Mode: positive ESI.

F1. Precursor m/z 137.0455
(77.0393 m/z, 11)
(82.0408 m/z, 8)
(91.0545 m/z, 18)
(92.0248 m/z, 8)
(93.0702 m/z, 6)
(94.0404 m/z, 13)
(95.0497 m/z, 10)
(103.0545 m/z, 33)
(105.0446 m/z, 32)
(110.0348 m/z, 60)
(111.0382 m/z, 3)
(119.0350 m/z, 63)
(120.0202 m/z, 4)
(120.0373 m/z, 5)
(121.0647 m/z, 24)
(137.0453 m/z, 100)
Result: Likely Hypoxanthine, Oc1ncnc2nc[nH]c12 (C5H4N4O, [M+H]+). Confidence 0.82. tR 0.4 min.
Peak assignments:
82.0408: C3H4N3+
92.0248: C4H2N3+
94.0404: C4H4N3+
110.0348: C4H4N3O+
119.0350: C5H3N4+
137.0453: C5H5N4O+ precursor
Ranked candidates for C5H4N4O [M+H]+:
0.82 Hypoxanthine, Oc1ncnc2nc[nH]c12
0.05 Allopurinol, Oc1ncnc2n[nH]cc12
0.13 none of these

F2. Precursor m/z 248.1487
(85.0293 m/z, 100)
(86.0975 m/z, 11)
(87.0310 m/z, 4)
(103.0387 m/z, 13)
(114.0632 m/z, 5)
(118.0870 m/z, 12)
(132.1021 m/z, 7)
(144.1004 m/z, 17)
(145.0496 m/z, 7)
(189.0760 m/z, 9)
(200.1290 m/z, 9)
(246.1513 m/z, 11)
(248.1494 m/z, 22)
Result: Tentatively the lipid CAR 4:0;O (C11H21NO5, [M+H]+). Confidence 0.53. tR 0.4 min.
Peak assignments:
85.0293: C4H5O2+
103.0387: C4H7O3+
118.0870: C5H12NO2+
132.1021: C6H14NO2+
145.0496: C6H9O4+
189.0760: C8H13O5+
200.1290: C10H18NO3+
248.1494: C11H22NO5+ precursor

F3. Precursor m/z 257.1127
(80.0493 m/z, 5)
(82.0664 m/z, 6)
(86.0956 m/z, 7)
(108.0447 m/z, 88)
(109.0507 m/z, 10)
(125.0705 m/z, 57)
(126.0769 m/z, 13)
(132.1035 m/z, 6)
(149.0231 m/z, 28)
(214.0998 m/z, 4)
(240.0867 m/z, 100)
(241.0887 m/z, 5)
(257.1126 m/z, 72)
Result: Tentatively 1-(beta-Ribofuranosyl)-1,4-dihydronicotinamide, NC(=O)C1=CN(C2OC(CO)C(O)C2O)C=CC1 (C11H16N2O5, [M+H]+). Confidence 0.56. tR 0.4 min.
Peak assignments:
80.0493: C5H6N+
86.0956: C5H12N+
108.0447: C6H6NO+
125.0705: C6H9N2O+
149.0231: C8H5O3+
240.0867: C11H14NO5+
257.1126: C11H17N2O5+ precursor
Ranked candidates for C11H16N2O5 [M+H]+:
0.56 1-(beta-Ribofuranosyl)-1,4-dihydronicotinamide, NC(=O)C1=CN(C2OC(CO)C(O)C2O)C=CC1
0.03 NC(=O)C1=CN(C2(O)COC(CO)C2O)C=CC1
0.41 none of these

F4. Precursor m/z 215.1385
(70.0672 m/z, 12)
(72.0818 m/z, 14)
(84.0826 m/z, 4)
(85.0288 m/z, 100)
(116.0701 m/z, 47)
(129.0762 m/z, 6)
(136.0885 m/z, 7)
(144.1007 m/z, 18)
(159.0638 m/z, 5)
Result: C10H19N2O3+; most likely C10H18N2O3 as [M+H]+. No structure assigned. Confidence 0.83. tR 0.4 min.
Peak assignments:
85.0288: C4H5O2+
116.0701: C5H10NO2+

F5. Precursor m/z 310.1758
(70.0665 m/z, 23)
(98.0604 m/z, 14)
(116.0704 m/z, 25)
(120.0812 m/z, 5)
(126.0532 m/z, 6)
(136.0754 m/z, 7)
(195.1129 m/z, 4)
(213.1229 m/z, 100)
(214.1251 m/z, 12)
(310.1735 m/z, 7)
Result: Likely Pro-Pro-Pro, O=C(O)C1CCCN1C(=O)C1CCCN1C(=O)C1CCCN1 or a close isomer (C15H23N3O4, [M+H]+). Class: Polypeptides. Confidence 0.75. tR 0.5 min.
Peak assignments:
98.0604: C5H8NO+
116.0704: C5H10NO2+
120.0812: C8H10N+
136.0754: C8H10NO+
195.1129: C10H15N2O2+
213.1229: C10H17N2O3+
310.1735: C15H24N3O4+ precursor
Ranked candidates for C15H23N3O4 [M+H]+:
0.75 Pro-Pro-Pro, O=C(O)C1CCCN1C(=O)C1CCCN1C(=O)C1CCCN1
0.25 none of these

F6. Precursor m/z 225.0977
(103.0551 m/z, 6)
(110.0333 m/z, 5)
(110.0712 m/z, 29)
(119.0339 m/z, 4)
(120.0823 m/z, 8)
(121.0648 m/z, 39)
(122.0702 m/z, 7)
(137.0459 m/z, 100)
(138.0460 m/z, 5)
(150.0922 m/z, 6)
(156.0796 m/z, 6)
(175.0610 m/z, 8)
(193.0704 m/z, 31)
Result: Neutral losses: CH4O to 193.0704. Small ions: 110.0712 C5H8N3+. tR 0.5 min.

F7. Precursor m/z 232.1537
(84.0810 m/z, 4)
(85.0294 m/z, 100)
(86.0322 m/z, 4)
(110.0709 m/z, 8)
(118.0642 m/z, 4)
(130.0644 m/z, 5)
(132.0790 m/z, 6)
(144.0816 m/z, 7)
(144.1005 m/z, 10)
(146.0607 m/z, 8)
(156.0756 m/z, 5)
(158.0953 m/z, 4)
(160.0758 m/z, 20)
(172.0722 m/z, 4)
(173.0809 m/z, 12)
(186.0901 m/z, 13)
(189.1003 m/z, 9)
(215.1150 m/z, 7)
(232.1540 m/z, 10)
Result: Best ion formula, uncertain: C11H22NO4+. Confidence 0.58. tR 0.5 min.
Peak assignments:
84.0810: C5H10N+
85.0294: C4H5O2+
130.0644: C9H8N+
144.0816: C10H10N+
173.0809: C8H13O4+
232.1540: C11H22NO4+ precursor

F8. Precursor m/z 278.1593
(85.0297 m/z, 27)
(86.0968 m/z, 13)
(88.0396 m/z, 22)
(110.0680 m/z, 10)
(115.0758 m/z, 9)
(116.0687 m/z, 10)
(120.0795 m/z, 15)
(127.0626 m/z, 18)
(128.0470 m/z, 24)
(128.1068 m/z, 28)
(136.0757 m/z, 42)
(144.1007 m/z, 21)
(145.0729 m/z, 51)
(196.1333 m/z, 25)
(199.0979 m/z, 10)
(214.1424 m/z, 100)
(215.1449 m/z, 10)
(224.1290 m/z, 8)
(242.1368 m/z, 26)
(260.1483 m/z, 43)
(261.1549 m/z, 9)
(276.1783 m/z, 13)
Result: Best ion formula, uncertain: C12H24NO6+. Confidence 0.79. tR 0.5 min.
Peak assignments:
86.0968: C5H12N+
88.0396: C3H6NO2+
115.0758: C6H11O2+
128.1068: C7H14NO+
136.0757: C8H10NO+
196.1333: C11H18NO2+
224.1290: C12H18NO3+
260.1483: C12H22NO5+
Ranked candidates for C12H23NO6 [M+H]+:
0.34 O=C(O)CCCCCN1CC(O)C(O)C(O)C1CO
0.66 none of these

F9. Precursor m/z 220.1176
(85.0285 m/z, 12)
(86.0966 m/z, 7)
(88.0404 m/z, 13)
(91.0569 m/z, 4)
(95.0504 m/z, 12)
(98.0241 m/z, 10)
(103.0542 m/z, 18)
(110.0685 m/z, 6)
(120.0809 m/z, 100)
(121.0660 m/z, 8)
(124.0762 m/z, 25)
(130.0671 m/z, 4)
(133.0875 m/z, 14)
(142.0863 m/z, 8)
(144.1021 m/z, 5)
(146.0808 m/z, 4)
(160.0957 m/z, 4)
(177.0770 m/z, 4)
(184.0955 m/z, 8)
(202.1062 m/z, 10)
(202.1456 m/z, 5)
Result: Likely pantothenic acid, CC(C)(CO)C(O)C(=O)NCCC(=O)O (C9H17NO5, [M+H]+). Confidence 0.85. tR 0.6 min.
Peak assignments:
85.0285: C4H5O2+
86.0966: C5H12N+
98.0241: C4H4NO2+
103.0542: C8H7+
120.0809: C8H10N+
124.0762: C7H10NO+
142.0863: C7H12NO2+
144.1021: C7H14NO2+
146.0808: C6H12NO3+
Ranked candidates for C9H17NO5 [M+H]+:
0.85 pantothenic acid, CC(C)(CO)C(O)C(=O)NCCC(=O)O
0.15 none of these

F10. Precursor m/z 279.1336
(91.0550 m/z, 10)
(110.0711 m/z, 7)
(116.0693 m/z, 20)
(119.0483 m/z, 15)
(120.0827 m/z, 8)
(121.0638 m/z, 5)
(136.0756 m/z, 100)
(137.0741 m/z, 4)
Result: Likely tyrosyl-proline, NC(Cc1ccc(O)cc1)C(=O)N1CCCC1C(=O)O or a close isomer (C14H18N2O4, [M+H]+). Confidence 0.76. tR 0.7 min.
Peak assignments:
91.0550: C7H7+
119.0483: C8H7O+
136.0756: C8H10NO+
Ranked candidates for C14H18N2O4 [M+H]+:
0.76 tyrosyl-proline, NC(Cc1ccc(O)cc1)C(=O)N1CCCC1C(=O)O
0.24 none of these

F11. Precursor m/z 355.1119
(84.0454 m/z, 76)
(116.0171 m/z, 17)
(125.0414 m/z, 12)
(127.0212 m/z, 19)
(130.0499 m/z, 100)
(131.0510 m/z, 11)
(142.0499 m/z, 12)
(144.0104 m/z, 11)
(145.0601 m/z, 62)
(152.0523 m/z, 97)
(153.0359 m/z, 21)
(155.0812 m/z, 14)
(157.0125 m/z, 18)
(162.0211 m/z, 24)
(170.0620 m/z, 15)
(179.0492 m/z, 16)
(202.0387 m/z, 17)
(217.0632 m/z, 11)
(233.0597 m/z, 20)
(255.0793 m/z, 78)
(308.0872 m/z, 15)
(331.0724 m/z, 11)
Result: Small ions: 145.0601 C5H9N2O3+, 142.0499 C6H8NO3+, 130.0499 C5H8NO3+, 84.0454 C4H6NO+. tR 0.7 min.

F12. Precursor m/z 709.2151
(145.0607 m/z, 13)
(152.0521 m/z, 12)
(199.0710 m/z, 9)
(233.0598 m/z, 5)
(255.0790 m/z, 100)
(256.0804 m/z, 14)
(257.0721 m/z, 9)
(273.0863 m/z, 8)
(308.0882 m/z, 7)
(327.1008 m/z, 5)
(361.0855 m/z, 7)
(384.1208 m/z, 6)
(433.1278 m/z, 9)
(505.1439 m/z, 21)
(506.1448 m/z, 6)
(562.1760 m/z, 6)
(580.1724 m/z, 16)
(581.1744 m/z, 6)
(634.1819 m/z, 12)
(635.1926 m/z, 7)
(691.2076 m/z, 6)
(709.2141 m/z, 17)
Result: Neutral losses: C2H5NO2 to 634.1819, C5H7NO3 to 580.1724. Small ions: 145.0607 C5H9N2O3+. tR 0.8 min.

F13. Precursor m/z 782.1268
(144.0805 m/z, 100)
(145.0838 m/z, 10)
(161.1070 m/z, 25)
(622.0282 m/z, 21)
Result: Small ions: 161.1070 C10H13N2+, 144.0805 C10H10N+. tR 1.1 min.

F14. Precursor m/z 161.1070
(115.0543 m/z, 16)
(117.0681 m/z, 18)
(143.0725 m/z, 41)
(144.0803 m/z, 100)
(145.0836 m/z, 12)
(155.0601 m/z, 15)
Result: Likely Tryptamine, NCCc1c[nH]c2ccccc12 (C10H12N2, [M+H]+). Confidence 0.83. tR 1.3 min.
Peak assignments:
115.0543: C9H7+
143.0725: C10H9N+•
144.0803: C10H10N+
Ranked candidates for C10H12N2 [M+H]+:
0.83 Tryptamine, NCCc1c[nH]c2ccccc12
0.17 none of these

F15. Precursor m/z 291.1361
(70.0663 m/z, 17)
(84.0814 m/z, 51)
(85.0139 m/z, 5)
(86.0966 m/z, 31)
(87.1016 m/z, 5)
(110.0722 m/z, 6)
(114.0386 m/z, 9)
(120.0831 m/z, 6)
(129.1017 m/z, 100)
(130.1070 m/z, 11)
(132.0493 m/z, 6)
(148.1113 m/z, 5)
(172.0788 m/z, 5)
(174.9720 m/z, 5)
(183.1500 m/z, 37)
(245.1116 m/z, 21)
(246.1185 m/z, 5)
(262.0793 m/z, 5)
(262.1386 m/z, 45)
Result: Small ions: 86.0966 C5H12N+, 84.0814 C5H10N+. tR 2.9 min.

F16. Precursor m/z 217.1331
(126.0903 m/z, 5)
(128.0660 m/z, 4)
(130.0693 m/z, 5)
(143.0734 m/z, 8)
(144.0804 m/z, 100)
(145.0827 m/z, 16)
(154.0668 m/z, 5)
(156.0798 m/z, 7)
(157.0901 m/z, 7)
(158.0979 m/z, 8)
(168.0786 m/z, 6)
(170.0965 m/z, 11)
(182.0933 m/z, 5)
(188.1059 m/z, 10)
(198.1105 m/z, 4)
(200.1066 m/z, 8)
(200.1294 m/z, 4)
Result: Best ion formula, uncertain: C13H17N2O+. The call may need more than this one scan. Confidence 0.53. tR 3.1 min.
Peak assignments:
144.0804: C10H10N+
170.0965: C12H12N+
200.1066: C13H14NO+
Ranked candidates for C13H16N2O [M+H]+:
0.09 C3:0 Tryptamine, CCC(=O)NCCc1c[nH]c2ccccc12
0.05 1-[2-(1H-indol-3-yl)ethylamino]propan-2-one, CC(=O)CNCCc1c[nH]c2ccccc12
0.86 none of these

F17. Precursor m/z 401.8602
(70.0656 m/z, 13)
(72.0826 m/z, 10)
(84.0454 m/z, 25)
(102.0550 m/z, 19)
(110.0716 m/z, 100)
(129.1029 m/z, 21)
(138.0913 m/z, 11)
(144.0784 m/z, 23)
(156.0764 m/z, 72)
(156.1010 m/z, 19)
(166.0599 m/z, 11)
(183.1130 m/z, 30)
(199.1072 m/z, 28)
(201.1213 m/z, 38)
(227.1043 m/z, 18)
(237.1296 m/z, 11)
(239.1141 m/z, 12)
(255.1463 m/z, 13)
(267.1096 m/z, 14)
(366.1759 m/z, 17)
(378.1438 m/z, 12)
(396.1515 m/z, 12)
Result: Small ions: 156.0764 C6H10N3O2+, 129.1029 C6H13N2O+, 102.0550 C4H8NO2+, 70.0656 C4H8N+. tR 3.1 min.

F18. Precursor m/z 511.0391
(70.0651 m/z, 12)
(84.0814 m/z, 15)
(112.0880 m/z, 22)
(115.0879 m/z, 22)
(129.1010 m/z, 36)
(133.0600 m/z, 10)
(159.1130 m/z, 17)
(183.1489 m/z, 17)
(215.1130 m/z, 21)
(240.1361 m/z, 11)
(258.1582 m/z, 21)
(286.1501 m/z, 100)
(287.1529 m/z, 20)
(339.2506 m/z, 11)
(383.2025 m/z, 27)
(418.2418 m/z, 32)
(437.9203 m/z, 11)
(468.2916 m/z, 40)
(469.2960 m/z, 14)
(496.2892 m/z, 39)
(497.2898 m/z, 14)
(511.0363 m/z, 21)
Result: Small ions: 84.0814 C5H10N+, 70.0651 C4H8N+. tR 3.1 min.

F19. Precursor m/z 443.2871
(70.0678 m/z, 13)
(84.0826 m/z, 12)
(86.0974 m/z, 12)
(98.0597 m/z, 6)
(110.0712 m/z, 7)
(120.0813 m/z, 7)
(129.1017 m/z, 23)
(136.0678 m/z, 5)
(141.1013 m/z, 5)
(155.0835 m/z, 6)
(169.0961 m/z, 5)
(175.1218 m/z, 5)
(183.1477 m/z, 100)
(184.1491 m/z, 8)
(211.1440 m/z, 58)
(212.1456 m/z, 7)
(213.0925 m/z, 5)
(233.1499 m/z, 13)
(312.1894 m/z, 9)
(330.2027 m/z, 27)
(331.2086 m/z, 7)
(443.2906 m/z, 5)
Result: Small ions: 120.0813 C8H10N+, 110.0712 C5H8N3+, 86.0974 C5H12N+. tR 3.2 min.

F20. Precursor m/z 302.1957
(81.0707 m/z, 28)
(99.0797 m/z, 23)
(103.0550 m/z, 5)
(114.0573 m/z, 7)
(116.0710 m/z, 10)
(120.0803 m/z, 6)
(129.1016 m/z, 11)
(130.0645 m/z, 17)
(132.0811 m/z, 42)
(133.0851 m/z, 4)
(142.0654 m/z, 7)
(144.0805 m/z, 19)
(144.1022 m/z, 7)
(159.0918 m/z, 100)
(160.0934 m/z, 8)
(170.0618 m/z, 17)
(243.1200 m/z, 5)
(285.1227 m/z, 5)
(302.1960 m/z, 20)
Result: Small ions: 159.0918 C10H11N2+, 144.1022 C7H14NO2+, 142.0654 C10H8N+, 132.0811 C9H10N+, 116.0710 C5H10NO2+, 81.0707 C6H9+. tR 3.2 min.

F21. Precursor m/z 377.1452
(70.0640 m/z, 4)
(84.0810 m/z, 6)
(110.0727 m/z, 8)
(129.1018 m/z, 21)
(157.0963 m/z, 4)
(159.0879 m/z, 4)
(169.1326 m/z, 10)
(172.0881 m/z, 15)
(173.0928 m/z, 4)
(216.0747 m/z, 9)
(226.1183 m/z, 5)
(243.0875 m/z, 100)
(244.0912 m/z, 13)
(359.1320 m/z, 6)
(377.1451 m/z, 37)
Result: Tentatively Riboflavin, Cc1cc2nc3c(=O)[nH]c(=O)nc-3n(CC(O)C(O)C(O)CO)c2cc1C (C17H20N4O6, [M+H]+). Class: Pteridines and derivatives. Confidence 0.68. tR 3.3 min.
Peak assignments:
84.0810: C5H10N+
129.1018: C6H13N2O+
159.0879: C5H11N4O2+
226.1183: C10H16N3O3+
377.1451: C17H21N4O6+ precursor
Ranked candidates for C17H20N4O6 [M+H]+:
0.68 Riboflavin, Cc1cc2nc3c(=O)[nH]c(=O)nc-3n(CC(O)C(O)C(O)CO)c2cc1C
0.10 Cc1cc2nc3[nH]c(=O)n(CC(O)C(O)C(O)CO)c(=O)c3nc2cc1C
0.07 Cc1cc2nc(-c3nnco3)c(=O)n(CC(O)C(O)C(O)CO)c2cc1C
0.04 Cc1cccc2c1nc1c(=O)n(C)c(=O)nc-1n2CC(O)C(O)C(O)CO
0.11 none of these

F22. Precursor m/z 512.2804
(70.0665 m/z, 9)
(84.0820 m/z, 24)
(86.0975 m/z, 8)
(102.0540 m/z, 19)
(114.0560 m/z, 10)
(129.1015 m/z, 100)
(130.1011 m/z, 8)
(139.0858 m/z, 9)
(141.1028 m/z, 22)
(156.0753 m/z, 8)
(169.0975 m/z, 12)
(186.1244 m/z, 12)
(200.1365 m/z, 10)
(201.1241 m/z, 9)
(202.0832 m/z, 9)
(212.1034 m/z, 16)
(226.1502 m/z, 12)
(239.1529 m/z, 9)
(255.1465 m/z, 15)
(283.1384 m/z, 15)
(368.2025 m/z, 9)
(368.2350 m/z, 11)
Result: Small ions: 141.1028 C7H13N2O+, 114.0560 C5H8NO2+. tR 3.3 min.

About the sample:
Source given for the study: food metagenome
MS platform: maXis
Preparation in this study: Food samples extracted and analysed by untargeted LC-MS/MS on a Bruker maXis qTOF; injection volume and dilution vary between runs.
Material: Veal_NS_raw
Title: Qemistree Food data set with inputs
Accession: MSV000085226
